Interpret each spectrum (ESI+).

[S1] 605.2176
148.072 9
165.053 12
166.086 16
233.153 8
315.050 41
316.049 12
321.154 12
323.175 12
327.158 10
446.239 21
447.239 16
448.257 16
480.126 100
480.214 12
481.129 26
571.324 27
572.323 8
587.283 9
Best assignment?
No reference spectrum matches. No formula scored well. Elutes at 3.7 min.

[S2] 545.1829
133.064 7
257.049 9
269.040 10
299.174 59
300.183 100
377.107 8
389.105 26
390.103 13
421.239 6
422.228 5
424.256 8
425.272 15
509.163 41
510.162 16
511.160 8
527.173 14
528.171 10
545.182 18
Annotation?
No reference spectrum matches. Formula candidates: C30H27F2N4O2S+ (78% of fragment height). Elutes at 3.7 min.

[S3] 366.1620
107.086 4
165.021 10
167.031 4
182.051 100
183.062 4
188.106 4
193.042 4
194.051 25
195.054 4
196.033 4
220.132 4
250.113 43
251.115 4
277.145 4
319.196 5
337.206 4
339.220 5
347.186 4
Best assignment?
Ion C16H24N5O3S+, likely [M+H]+ of C16H23N5O3S; structure open. Confidence 0.87. Elutes at 3.9 min.
Peaks:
m/z 107.086 C8H11+
m/z 182.051 C8H10N2OS+•
m/z 194.051 C9H10N2OS+•
m/z 250.113 C11H16N5S+
Ranked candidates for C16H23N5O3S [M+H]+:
CSc1nc(NCC=C(C)C)c2ncn(C3CC(O)C(CO)O3)c2n1 (in silico), p=0.19
something else, p=0.81

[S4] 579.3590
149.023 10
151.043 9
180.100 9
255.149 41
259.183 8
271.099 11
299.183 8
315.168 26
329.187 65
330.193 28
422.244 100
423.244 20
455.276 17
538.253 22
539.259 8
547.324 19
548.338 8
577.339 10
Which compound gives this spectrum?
Tentative composition C33H47N4O5+. A better scan would help confirm this. Confidence 0.73. Elutes at 4.0 min.
Peaks:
m/z 149.023 C8H5O3+
m/z 255.149 C16H19N2O+
m/z 271.099 C19H13NO+•
m/z 315.168 C13H23N4O5+
m/z 329.187 C19H25N2O3+
m/z 330.193 C19H26N2O3+•
m/z 422.244 C25H32N3O3+
m/z 455.276 C26H37N3O4+•

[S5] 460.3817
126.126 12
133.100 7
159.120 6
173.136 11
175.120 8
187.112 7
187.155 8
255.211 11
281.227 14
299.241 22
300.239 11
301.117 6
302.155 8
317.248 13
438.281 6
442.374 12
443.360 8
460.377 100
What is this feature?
Tentative composition C29H50NO3+. Elutes at 4.1 min.

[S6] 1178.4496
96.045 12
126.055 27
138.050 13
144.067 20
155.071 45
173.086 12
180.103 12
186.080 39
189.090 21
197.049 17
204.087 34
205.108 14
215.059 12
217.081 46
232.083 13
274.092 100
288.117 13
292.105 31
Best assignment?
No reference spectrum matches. No formula scored well. By mass alone: 155.071 C8H11O3+, 96.045 C5H6NO+. Elutes at 4.3 min.

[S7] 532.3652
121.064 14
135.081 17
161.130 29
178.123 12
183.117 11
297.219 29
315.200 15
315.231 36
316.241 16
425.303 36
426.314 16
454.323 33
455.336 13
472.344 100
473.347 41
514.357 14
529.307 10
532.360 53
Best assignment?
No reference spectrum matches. Formula candidates: C29H51NNaO6+ (79% of fragment height). By mass alone: 135.081 C9H11O+. Elutes at 4.3 min.

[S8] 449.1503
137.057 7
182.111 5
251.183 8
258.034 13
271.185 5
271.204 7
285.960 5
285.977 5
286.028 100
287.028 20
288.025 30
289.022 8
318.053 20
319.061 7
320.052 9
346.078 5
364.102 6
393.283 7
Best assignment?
Ion C22H26ClN2O6+, likely [M+H]+ of C22H25ClN2O6; structure open. A better scan would help confirm this. Confidence 0.72. Elutes at 4.3 min.
Peaks:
m/z 137.057 C3H9N2O4+
m/z 286.028 C15H9ClNO3+
m/z 289.022 C10H10ClN2O6+
m/z 318.053 C16H13ClNO4+
Ranked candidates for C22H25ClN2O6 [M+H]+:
COC(=O)c1c(C)nc(CO)c(C(=O)NC(CC(C)C)C(=O)O)c1-c1ccccc1Cl (in silico), p=0.08
CCOC(=O)c1c(COCCNC(C)=O)nc(C)c(C(=O)OC)c1-c1ccccc1Cl (in silico), p=0.05
something else, p=0.87

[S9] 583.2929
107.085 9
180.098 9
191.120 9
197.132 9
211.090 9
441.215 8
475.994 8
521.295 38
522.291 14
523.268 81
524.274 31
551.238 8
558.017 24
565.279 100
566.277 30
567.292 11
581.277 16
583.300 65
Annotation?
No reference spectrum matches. No formula scored well. Losses from the precursor: H2O to 565.279, C2H4O2 to 523.268. Elutes at 4.4 min.

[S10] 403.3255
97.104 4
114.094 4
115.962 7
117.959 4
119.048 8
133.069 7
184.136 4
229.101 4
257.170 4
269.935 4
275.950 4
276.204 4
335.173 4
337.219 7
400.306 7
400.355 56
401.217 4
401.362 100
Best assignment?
Tentative composition C26H43O3+. A better scan would help confirm this. Some main peaks are unassigned, so the spectrum may be mixed. Elutes at 4.5 min.

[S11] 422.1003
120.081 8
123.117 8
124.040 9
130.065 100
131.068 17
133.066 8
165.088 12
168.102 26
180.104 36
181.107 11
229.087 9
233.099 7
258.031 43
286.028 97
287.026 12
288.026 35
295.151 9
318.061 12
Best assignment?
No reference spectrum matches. No formula scored well. By mass alone: 130.065 C9H8N+, 124.040 C6H6NO2+, 123.117 C9H15+, 120.081 C8H10N+. Often a marker: 130.065 (indole methylene); isomers are possible. Elutes at 4.5 min.

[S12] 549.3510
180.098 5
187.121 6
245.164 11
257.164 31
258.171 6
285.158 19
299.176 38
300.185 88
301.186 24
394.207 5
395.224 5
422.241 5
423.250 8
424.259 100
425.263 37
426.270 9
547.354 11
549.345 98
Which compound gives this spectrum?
Tentative composition C32H45N4O4+. Confidence 0.62. Elutes at 4.5 min.
Peaks:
m/z 180.098 C5H14N3O4+
m/z 245.164 C15H21N2O+
m/z 257.164 C16H21N2O+
m/z 258.171 C13H24NO4+
m/z 299.176 C18H23N2O2+
m/z 424.259 C25H34N3O3+
m/z 549.345 precursor

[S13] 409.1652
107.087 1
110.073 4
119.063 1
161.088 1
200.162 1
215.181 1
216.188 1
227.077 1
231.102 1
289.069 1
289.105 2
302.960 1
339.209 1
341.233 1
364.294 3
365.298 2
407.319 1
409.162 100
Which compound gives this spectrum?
Tentative composition C22H26NaO6+. Elutes at 4.9 min.

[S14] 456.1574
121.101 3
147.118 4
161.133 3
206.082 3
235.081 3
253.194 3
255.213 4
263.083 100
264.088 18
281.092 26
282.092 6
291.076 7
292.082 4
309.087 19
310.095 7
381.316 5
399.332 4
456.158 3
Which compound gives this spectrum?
Ion C26H22N3O5+, likely [M+H]+ of C26H21N3O5; structure open. Confidence 0.88. Elutes at 4.9 min.
Peaks:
m/z 263.083 C16H11N2O2+
m/z 281.092 C16H13N2O3+
m/z 291.076 C17H11N2O3+
m/z 309.087 C17H13N2O4+
m/z 456.158 precursor
Ranked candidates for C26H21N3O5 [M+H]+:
O=C(NC(Cc1ccccc1)C(=O)O)c1cc2c([nH]c3ccccc32)c(-c2ccc(CO)o2)n1 (in silico), p=0.21
something else, p=0.79

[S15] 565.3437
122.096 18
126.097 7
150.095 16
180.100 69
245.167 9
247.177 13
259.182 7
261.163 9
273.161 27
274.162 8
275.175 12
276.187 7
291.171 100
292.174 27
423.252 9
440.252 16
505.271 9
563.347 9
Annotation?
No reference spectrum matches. No formula scored well. By mass alone: 122.096 C8H12N+. Elutes at 4.9 min.

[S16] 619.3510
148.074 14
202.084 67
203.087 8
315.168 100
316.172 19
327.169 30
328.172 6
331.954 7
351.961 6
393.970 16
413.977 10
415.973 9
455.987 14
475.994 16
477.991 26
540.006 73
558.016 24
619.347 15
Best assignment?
Likely Stercobilinogen, CCC1C(=O)NC(Cc2[nH]c(Cc3[nH]c(CC4NC(=O)C(C)C4CC)c(C)c3CCC(=O)O)c(CCC(=O)O)c2C)C1C (C33H48N4O6, [M+Na]+). Confidence 0.70. Elutes at 5.0 min.
Peaks:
m/z 148.074 C7H11NNaO+
m/z 202.084 C10H13NNaO2+
m/z 315.168 C16H24N2NaO3+
m/z 619.347 precursor
Ranked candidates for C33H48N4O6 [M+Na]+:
Stercobilinogen, CCC1C(=O)NC(Cc2[nH]c(Cc3[nH]c(CC4NC(=O)C(C)C4CC)c(C)c3CCC(=O)O)c(CCC(=O)O)c2C)C1C, p=0.70
something else, p=0.30

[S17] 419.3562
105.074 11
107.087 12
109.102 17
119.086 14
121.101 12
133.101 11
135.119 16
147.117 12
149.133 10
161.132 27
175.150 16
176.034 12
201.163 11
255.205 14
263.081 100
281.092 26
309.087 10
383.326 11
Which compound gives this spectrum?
Tentative composition C27H47O3+. A better scan would help confirm this. Some main peaks are unassigned, so the spectrum may be mixed. Elutes at 5.0 min.

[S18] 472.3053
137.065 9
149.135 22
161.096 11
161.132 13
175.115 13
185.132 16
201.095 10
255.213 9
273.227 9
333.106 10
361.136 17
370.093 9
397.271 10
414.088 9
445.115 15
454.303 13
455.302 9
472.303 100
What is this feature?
Tentative composition C26H43NNaO5+. This ion alone may not settle the call. Elutes at 5.0 min.

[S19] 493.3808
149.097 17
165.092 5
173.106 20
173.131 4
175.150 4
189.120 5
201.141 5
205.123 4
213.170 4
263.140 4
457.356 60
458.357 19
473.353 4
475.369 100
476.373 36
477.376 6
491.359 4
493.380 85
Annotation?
Tentative composition C32H49N2O2+. A better scan would help confirm this. Confidence 0.74. Elutes at 5.5 min.
Peaks:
m/z 149.097 C10H13O+
m/z 173.106 C11H13N2+
m/z 457.356 C32H45N2+ (loss of 2 H2O)
m/z 475.369 C32H47N2O+ (loss of H2O)
m/z 493.380 precursor

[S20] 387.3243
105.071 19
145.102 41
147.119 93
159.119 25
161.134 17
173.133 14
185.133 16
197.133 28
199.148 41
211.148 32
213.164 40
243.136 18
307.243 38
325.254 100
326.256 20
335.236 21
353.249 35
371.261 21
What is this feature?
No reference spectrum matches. No formula scored well. By mass alone: 173.133 C13H17+. Elutes at 5.6 min.

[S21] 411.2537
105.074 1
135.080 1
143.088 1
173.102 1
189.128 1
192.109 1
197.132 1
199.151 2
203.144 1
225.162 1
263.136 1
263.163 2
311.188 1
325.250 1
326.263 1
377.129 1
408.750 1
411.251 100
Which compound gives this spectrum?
Tentative composition C24H36NaO4+. Elutes at 5.6 min.

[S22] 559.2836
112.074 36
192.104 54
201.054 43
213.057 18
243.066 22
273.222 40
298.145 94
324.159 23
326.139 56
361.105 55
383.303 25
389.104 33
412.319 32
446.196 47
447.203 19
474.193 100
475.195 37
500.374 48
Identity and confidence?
Tentative composition C33H39N2O6+. Confidence 0.67. Elutes at 5.6 min.
Peaks:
m/z 201.054 C12H9O3+
m/z 243.066 C14H11O4+
m/z 273.222 C19H29O+
m/z 298.145 C18H20NO3+
m/z 324.159 C20H22NO3+
m/z 326.139 C19H20NO4+
m/z 361.105 C22H17O5+
m/z 446.196 C27H28NO5+
m/z 447.203 C27H29NO5+•
m/z 474.193 C28H28NO6+ (loss of C5H11N)
Ranked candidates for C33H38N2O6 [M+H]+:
O=C(C1C=CC(c2ccc3c(c2)OCO3)C(C(=O)N2CCCCC2)C1Cc1ccc2c(c1)OCO2)N1CCCCC1 (in silico), p=0.07
O=C(C1C=CC(c2ccc3c(c2)OCO3)C(Cc2ccc3c(c2)OCO3)C1C(=O)N1CCCCC1)N1CCCCC1 (in silico), p=0.03
something else, p=0.90

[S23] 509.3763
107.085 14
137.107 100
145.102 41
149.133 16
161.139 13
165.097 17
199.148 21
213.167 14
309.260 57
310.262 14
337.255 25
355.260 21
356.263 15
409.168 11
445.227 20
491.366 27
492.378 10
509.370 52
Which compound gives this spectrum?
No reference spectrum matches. No formula scored well. By mass alone: 149.133 C11H17+, 137.107 C8H13N2+, 107.085 C8H11+. Elutes at 5.6 min.

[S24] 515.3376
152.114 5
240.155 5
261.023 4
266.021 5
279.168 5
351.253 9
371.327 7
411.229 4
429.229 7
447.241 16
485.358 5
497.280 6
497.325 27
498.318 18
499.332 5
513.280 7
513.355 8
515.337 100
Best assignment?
Tentative composition C29H48NaO6+. Elutes at 5.7 min.

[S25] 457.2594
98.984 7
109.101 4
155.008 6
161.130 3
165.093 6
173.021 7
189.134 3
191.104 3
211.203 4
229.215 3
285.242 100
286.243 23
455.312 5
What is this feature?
Probably LPG 14:0, C20H41O9P, as [M+H]+. A better scan would help confirm this. Confidence 0.71. Elutes at 5.8 min.
Peaks:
m/z 98.984 H4O4P+
m/z 109.101 C8H13+
m/z 173.021 C3H10O6P+
m/z 285.242 C17H33O3+

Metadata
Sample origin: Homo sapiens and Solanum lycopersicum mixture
MS platform: maXis
This injection: serum percent: 25; extract: 70/30 methanol/water, SPE Oasis HLB; material: mixture of human serum (NIST SRM 1950), human fecal extracts and tomato seedling extract
Data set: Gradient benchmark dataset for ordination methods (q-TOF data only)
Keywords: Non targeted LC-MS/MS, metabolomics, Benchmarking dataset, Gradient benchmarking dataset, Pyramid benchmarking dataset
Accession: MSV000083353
